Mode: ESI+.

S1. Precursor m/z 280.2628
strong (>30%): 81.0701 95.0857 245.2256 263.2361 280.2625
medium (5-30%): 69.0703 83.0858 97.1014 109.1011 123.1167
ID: Probably FA 18:2 amide, C18H33NO, as [M+H]+. Confidence 0.72. RT = 860 s.
Peak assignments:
69.0703 C5H9+
81.0701 C6H9+
83.0858 C6H11+
95.0857 C7H11+
97.1014 C7H13+
109.1011 C8H13+
123.1167 C9H15+
245.2256 C18H29+ loss of H2O + NH3
263.2361 C18H31O+ loss of NH3
280.2625 C18H34NO+ precursor

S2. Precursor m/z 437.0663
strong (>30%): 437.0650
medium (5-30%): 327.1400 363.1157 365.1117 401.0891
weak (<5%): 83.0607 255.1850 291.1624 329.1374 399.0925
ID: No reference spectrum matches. No formula scored well. Mass differences fit HCl to 401.0891. By mass alone: 83.0607 C4H7N2+. RT = 781 s

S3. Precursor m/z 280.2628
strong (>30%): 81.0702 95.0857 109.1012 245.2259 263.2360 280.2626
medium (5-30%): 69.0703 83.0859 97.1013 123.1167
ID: Probably FA 18:2 amide, C18H33NO, as [M+H]+. Confidence 0.74. RT = 882 s.
Peak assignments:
69.0703 C5H9+
81.0702 C6H9+
83.0859 C6H11+
95.0857 C7H11+
97.1013 C7H13+
109.1012 C8H13+
123.1167 C9H15+
245.2259 C18H29+ loss of H2O + NH3
263.2360 C18H31O+ loss of NH3
280.2626 C18H34NO+ precursor

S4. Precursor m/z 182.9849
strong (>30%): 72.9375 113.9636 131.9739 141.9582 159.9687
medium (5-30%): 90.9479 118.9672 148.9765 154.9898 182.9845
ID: Reads as inorganic or metal-containing ion. Confidence 0.80. RT = 885 s

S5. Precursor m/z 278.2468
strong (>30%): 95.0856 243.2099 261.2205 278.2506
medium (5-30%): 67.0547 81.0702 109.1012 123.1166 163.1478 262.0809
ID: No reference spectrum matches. Tentative formulas, best first: C18H32NO+ (score 0.80, explains 77%). If right, neutral C18H31NO, [M+H]+. Under C18H32NO+: main product ions: 261.2205 C18H29O+, 243.2099 C18H27+, 163.1478 C12H19+, 123.1166 C9H15+, 109.1012 C8H13+, 95.0856 C7H11+, 81.0702 C6H9+, 67.0547 C5H7+. Mass differences fit NH3 to 261.2205, H2O + NH3 to 243.2099. RT = 831 s

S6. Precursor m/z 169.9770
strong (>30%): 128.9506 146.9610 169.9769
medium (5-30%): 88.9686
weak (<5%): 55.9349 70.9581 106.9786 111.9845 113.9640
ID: Reads as inorganic or metal-containing ion. Confidence 0.80. RT = 812 s

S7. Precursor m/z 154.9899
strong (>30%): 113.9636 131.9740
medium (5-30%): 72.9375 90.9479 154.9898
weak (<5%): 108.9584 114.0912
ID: Reads as inorganic or metal-containing ion. Confidence 0.80. RT = 793 s

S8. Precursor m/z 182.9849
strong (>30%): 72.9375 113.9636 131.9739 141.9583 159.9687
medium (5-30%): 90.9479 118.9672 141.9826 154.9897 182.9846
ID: Reads as inorganic or metal-containing ion. Confidence 0.80. RT = 841 s

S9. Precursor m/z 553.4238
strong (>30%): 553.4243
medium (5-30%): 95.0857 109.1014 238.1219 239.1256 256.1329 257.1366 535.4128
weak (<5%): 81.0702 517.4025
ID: Tentative composition C36H57O4+. RT = 869 s

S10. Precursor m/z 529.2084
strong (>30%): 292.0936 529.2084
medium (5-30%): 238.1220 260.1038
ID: Tentatively Asperphenamate, O=C(NC(COC(=O)C(Cc1ccccc1)NC(=O)c1ccccc1)Cc1ccccc1)c1ccccc1 (C32H30N2O4, [M+Na]+). Likely class: Carboxylic acids and derivatives. Confidence 0.67. RT = 873 s.
Structure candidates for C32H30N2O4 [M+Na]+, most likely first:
Asperphenamate, O=C(NC(COC(=O)C(Cc1ccccc1)NC(=O)c1ccccc1)Cc1ccccc1)c1ccccc1, p=67%
Aurantiamide benzoate, O=C(NC(Cc1ccccc1)C(=O)NC(COC(=O)c1ccccc1)Cc1ccccc1)c1ccccc1, p=4%
not listed, p=29%
Peak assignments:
238.1220 C16H16NO+
260.1038 C16H15NNaO+
292.0936 C16H15NNaO3+
529.2084 C32H30N2NaO4+ precursor

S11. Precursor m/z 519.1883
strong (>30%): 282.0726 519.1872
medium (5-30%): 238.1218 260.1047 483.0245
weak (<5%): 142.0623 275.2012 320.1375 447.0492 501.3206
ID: Tentatively O=C(NC(COC(=O)C(Cc1ccccc1)NC(=O)c1ccco1)Cc1ccccc1)c1ccccc1 (C30H28N2O5, [M+Na]+). Likely class: Carboxylic acids and derivatives. Confidence 0.60. RT = 827 s.
Structure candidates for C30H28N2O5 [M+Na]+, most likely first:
O=C(NC(COC(=O)C(Cc1ccccc1)NC(=O)c1ccco1)Cc1ccccc1)c1ccccc1, p=60%
Cc1ccc(C)c(NC(=O)C(OC(=O)C(Cc2ccccc2)NC(=O)c2ccco2)c2ccccc2)c1, p=8%
not listed, p=32%
Peak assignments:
142.0623 C8H9NNa+
238.1218 C16H16NO+
260.1047 C16H15NNaO+
282.0726 C14H13NNaO4+
519.1872 C30H28N2NaO5+ precursor

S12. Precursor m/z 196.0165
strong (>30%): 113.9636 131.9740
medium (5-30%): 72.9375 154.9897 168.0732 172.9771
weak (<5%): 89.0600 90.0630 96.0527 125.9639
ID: Reads as inorganic or metal-containing ion. Confidence 0.80. RT = 820 s

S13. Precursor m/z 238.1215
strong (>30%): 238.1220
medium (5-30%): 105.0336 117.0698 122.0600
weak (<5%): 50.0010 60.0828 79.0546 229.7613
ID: Tentatively N-(2,3-dihydro-1H-inden-2-yl)benzamide, O=C(NC1Cc2ccccc2C1)c1ccccc1 (C16H15NO, [M+H]+). Confidence 0.68. RT = 873 s.
Structure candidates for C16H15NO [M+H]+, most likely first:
N-(2,3-dihydro-1H-inden-2-yl)benzamide, O=C(NC1Cc2ccccc2C1)c1ccccc1, p=68%
not listed, p=32%
Peak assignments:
79.0546 C6H7+
105.0336 C7H5O+
117.0698 C9H9+
122.0600 C7H8NO+
238.1220 C16H16NO+ precursor

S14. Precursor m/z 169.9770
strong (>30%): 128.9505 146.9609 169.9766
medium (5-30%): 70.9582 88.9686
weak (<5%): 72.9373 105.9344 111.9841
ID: Reads as inorganic or metal-containing ion. Confidence 0.80. RT = 833 s

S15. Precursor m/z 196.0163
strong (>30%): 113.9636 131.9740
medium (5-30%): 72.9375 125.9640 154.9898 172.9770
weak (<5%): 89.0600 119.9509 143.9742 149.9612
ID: Reads as inorganic or metal-containing ion. Confidence 0.80. RT = 871 s

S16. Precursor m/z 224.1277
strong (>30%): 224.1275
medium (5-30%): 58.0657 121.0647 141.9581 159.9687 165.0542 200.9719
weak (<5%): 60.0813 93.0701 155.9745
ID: Tentative composition C12H18NO3+. RT = 808 s

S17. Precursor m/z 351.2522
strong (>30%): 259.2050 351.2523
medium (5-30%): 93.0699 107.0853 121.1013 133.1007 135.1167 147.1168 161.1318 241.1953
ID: Probably MG 18:4, C21H34O4, as [M+H]+. Confidence 0.71. RT = 808 s.
Peak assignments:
93.0699 C7H9+
107.0853 C8H11+
121.1013 C9H13+
133.1007 C10H13+
135.1167 C10H15+
147.1168 C11H15+
161.1318 C12H17+
241.1953 C18H25+
259.2050 C18H27O+ loss of C3H8O3
351.2523 C21H35O4+ precursor

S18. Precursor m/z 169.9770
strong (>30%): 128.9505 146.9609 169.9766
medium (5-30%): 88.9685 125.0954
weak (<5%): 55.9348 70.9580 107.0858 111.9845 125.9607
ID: Reads as inorganic or metal-containing ion. Confidence 0.80. RT = 887 s

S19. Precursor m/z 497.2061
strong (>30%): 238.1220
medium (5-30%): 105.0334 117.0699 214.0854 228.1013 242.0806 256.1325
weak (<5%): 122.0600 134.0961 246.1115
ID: Tentatively O=C(NC(COC(=O)C(Cc1ccccc1)NC(=O)c1ccco1)Cc1ccccc1)c1ccccc1 (C30H28N2O5, [M+H]+). Confidence 0.67. RT = 826 s.
Structure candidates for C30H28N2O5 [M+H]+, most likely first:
O=C(NC(COC(=O)C(Cc1ccccc1)NC(=O)c1ccco1)Cc1ccccc1)c1ccccc1, p=67%
not listed, p=33%
Peak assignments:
105.0334 C7H5O+
117.0699 C9H9+
214.0854 C13H12NO2+
228.1013 C14H14NO2+
238.1220 C16H16NO+
242.0806 C14H12NO3+
256.1325 C16H18NO2+

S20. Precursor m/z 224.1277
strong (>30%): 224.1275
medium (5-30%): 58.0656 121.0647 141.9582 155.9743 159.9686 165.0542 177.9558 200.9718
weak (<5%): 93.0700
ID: Tentative composition C12H18NO3+. RT = 888 s

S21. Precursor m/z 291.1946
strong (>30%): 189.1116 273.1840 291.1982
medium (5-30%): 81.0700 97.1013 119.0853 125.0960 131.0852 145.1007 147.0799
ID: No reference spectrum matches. No formula scored well. Mass differences fit H2O to 273.1840. By mass alone: 147.0799 C10H11O+, 145.1007 C11H13+, 131.0852 C10H11+, 125.0960 C8H13O+, 119.0853 C9H11+, 97.1013 C7H13+, 81.0700 C6H9+. RT = 883 s

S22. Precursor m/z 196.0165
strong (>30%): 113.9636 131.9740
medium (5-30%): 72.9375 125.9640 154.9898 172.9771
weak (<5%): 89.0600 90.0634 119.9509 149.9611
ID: Reads as inorganic or metal-containing ion. Confidence 0.80. RT = 782 s

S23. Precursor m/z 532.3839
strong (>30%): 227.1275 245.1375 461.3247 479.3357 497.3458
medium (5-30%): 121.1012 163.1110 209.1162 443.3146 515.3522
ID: Ion C28H54NO8+, likely [M+NH4]+ of C28H50O8; structure open. Confidence 0.87. RT = 835 s.
Peak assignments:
121.1012 C9H13+
163.1110 C11H15O+
209.1162 C12H17O3+
227.1275 C12H19O4+
245.1375 C12H21O5+
443.3146 C28H43O4+ loss of H11NO4
461.3247 C28H45O5+ loss of H9NO3
479.3357 C28H47O6+ loss of 2 H2O + NH3
497.3458 C28H49O7+ loss of H2O + NH3

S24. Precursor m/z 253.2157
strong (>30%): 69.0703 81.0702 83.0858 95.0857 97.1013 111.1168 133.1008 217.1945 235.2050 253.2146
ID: A weak lead: FA 16:1;O, C16H30O3, [M+H-H2O]+. Confidence 0.65. RT = 854 s.
Peak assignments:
69.0703 C5H9+
81.0702 C6H9+
83.0858 C6H11+
95.0857 C7H11+
97.1013 C7H13+
111.1168 C8H15+
133.1008 C10H13+
217.1945 C16H25+ loss of 2 H2O
235.2050 C16H27O+ loss of H2O
253.2146 C16H29O2+ precursor

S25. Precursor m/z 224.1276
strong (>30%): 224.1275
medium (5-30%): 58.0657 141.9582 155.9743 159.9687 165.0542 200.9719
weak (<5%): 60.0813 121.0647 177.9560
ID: Tentative composition C12H18NO3+. RT = 853 s

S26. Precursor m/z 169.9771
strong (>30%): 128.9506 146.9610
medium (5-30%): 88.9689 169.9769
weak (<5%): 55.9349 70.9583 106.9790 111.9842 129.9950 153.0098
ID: Reads as inorganic or metal-containing ion. Confidence 0.80. RT = 785 s

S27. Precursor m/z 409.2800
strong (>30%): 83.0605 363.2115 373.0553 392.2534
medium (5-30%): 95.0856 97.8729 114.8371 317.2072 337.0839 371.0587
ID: Tentative composition C21H37N4O4+. A better scan would help confirm this. RT = 854 s

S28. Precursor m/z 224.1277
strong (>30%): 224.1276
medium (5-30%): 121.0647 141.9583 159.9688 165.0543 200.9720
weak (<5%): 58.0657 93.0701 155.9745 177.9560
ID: Tentative composition C12H18NO3+. RT = 775 s

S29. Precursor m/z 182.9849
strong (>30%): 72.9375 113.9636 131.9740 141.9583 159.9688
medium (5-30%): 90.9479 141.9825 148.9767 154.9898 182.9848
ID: Reads as inorganic or metal-containing ion. Confidence 0.80. RT = 773 s

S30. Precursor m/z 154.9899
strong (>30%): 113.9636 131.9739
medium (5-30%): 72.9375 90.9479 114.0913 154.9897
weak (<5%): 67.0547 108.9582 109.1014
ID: Reads as inorganic or metal-containing ion. Confidence 0.80. RT = 848 s

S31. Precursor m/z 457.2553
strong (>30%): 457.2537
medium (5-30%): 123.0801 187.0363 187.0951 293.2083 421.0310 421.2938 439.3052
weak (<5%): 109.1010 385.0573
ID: Ion formula C25H38NaO6+; adduct and structure open. A better scan would help confirm this. RT = 814 s

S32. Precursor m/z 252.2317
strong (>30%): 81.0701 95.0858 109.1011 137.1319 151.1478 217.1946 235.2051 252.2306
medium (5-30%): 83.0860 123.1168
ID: Ion C16H30NO+, likely [M+H]+ of C16H29NO; structure open. Confidence 0.81. RT = 778 s.
Peak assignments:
81.0701 C6H9+
83.0860 C6H11+
95.0858 C7H11+
109.1011 C8H13+
123.1168 C9H15+
137.1319 C10H17+
151.1478 C11H19+
217.1946 C16H25+ loss of H2O + NH3
235.2051 C16H27O+ loss of NH3
252.2306 C16H30NO+ precursor

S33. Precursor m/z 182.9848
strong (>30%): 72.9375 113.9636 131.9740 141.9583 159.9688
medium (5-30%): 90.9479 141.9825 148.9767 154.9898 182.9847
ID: Reads as inorganic or metal-containing ion. Confidence 0.80. RT = 807 s

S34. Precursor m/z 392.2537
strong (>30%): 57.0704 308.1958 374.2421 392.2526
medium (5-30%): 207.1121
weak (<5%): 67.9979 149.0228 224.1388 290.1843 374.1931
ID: Ion C21H34N3O4+, likely [M+H]+ of C21H33N3O4; structure open. Confidence 0.75. RT = 849 s.
Structure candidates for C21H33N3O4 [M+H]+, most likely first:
CC(C)(C)C(=O)Nc1cc(NC(=O)C(C)(C)C)c(O)c(NC(=O)C(C)(C)C)c1 (in silico), p=19%
not listed, p=81%
Peak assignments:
57.0704 C4H9+
207.1121 C11H15N2O2+
224.1388 C11H18N3O2+
308.1958 C16H26N3O3+ loss of C5H8O
374.2421 C21H32N3O3+ loss of H2O
392.2526 C21H34N3O4+ precursor

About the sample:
Organism or sample type: Solanum cladotrichum
Instrument: Q Exactive Plus
Preparation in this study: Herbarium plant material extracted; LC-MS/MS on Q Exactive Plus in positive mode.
Method: positive mode, Q Exactive Plus
Material: herbarium plant specimen
Project: RFA Herbarium Solanum samples 2018
Tags: Solanum, Herbarium
